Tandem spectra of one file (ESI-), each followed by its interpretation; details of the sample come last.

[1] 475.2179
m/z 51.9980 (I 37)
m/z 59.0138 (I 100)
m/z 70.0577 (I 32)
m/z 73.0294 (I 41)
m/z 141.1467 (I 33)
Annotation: Tentative composition C22H35O11-. This ion alone may not settle the call. The spectrum may be mixed. Retention time: 915 s. Energy setting: 30.
Peaks:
m/z 59.0138 C2H3O2-
m/z 73.0294 C3H5O2-

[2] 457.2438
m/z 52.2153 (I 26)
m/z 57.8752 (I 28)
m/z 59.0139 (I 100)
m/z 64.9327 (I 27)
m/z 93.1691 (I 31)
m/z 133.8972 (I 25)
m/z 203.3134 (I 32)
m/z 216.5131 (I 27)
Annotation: Tentative composition C23H37O9-. This ion alone may not settle the call. Much of the strong signal is not assigned to this ion. The spectrum may be mixed. Retention time: 916 s. Energy setting: 30.

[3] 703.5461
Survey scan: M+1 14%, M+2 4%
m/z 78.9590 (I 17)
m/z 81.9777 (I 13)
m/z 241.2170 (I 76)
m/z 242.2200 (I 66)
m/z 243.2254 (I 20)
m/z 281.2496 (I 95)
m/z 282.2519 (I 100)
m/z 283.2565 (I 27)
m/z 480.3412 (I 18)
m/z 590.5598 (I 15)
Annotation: Tentative composition C39H77NO7P-. The selected precursor is its M+1 isotope peak. Retention time: 917 s. Energy setting: 30.

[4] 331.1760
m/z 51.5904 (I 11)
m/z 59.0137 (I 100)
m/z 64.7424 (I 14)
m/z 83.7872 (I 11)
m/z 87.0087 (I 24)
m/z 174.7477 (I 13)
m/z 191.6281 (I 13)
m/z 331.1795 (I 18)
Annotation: The ion is C16H27O7-. This scan alone may not settle the call. The spectrum may be mixed. Retention time: 918 s. Energy setting: 30.
Peaks:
m/z 59.0137 C2H3O2-
m/z 87.0087 C3H3O3-
m/z 331.1795 precursor

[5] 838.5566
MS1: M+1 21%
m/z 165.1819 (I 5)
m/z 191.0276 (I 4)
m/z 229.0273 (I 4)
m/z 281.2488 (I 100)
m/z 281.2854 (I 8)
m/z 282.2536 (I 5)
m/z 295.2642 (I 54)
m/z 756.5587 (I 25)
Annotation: A weak lead: PE 38:2, C43H82NO8P, [M-H+HCOONa]-. This ion alone may not settle the call. Retention time: 919 s. Energy setting: 30.
Peaks:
m/z 281.2488 C18H33O2-
m/z 281.2854 C19H37O-
m/z 295.2642 C19H35O2-

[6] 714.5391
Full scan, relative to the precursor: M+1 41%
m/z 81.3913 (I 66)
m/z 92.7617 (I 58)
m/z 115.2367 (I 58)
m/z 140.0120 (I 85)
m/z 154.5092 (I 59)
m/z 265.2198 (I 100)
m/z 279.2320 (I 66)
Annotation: Tentative composition C44H73O7-. The selected precursor is its M+1 isotope peak. Retention time: 920 s. Energy setting: 30.

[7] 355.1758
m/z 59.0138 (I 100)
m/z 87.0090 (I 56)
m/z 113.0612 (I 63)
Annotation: Tentative composition C18H27O7-. The spectrum may be mixed. Retention time: 921 s. Energy setting: 30.
Peaks:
m/z 59.0138 C2H3O2-
m/z 87.0090 C3H3O3-
m/z 113.0612 C6H9O2-

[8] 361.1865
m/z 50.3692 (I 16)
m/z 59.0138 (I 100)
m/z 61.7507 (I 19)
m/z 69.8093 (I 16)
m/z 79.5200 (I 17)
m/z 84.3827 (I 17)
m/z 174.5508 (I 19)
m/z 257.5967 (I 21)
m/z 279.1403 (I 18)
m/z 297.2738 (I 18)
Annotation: Tentative composition C17H29O8-. Much of the strong signal is not assigned to this ion. The spectrum may be mixed. Retention time: 922 s. Energy setting: 30.

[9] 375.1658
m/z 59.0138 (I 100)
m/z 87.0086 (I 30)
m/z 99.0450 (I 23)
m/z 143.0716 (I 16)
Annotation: Tentative composition C17H27O9-. The spectrum may be mixed. Retention time: 922 s. Energy setting: 30.
Peaks:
m/z 59.0138 C2H3O2-
m/z 87.0086 C3H3O3-
m/z 99.0450 C5H7O2-
m/z 143.0716 C7H11O3-

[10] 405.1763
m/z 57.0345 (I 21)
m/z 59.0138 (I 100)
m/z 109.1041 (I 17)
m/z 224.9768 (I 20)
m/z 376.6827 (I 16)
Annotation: Tentative composition C18H29O10-. The spectrum may be mixed. Retention time: 922 s. Energy setting: 30.
Peaks:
m/z 57.0345 C3H5O-
m/z 59.0138 C2H3O2-

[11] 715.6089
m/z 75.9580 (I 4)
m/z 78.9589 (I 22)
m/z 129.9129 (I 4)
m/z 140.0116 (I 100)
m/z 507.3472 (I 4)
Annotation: Ion C42H83O8-, likely [M+CH3COO]- of C40H80O6; structure open. This scan alone may not settle the call. The spectrum may be mixed. Retention time: 923 s. Energy setting: 30.
Peaks:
m/z 140.0116 C6H4O4-•

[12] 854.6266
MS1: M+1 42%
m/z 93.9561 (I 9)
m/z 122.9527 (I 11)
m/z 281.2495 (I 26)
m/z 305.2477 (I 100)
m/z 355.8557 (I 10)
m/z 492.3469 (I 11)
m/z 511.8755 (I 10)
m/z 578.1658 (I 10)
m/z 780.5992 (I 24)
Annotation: Ion C48H89NO9P-, likely [M+CH3COO]- of C46H86NO7P; structure open. Class: Glycerophospholipids. Retention time: 924 s. Energy setting: 30.
Peaks:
m/z 281.2495 C18H33O2-
m/z 305.2477 C20H33O2-
m/z 492.3469 C25H51NO6P-

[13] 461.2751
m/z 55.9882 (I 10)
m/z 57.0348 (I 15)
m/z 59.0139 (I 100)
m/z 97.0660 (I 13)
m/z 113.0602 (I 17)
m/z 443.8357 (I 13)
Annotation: Ranked ion formulas (unconfirmed): C23H41O9- (61% of fragment height). If C23H41O9-: peaks explained: 113.0602 C6H9O2-, 97.0660 C6H9O-, 59.0139 C2H3O2-, 57.0348 C3H5O-. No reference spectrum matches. The spectrum may be mixed. Retention time: 924 s. Energy setting: 30.

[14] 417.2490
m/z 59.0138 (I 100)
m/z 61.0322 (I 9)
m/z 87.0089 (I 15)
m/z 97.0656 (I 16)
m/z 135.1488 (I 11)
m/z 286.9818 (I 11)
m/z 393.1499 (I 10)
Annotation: Tentative composition C21H37O8-. The spectrum may be mixed. Retention time: 924 s. Energy setting: 30.
Peaks:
m/z 59.0138 C2H3O2-
m/z 87.0089 C3H3O3-
m/z 97.0656 C6H9O-

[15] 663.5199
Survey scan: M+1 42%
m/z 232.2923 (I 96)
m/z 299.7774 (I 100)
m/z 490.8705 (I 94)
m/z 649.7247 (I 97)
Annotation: Likely inorganic or metal-containing ion. Retention time: 926 s. Energy setting: 30.

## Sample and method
Species: Caenorhabditis elegans
MS platform: Thermo Orbitrap ID-X Tribrid
This injection: medium: NGM plates with OP50, 51 mM NaCl; time: day 1 adult; genotype: wild type; method: negative mode lipidomics, C18; material: whole worms (day 1 adults); sample source: C.Elegans tissue
Title: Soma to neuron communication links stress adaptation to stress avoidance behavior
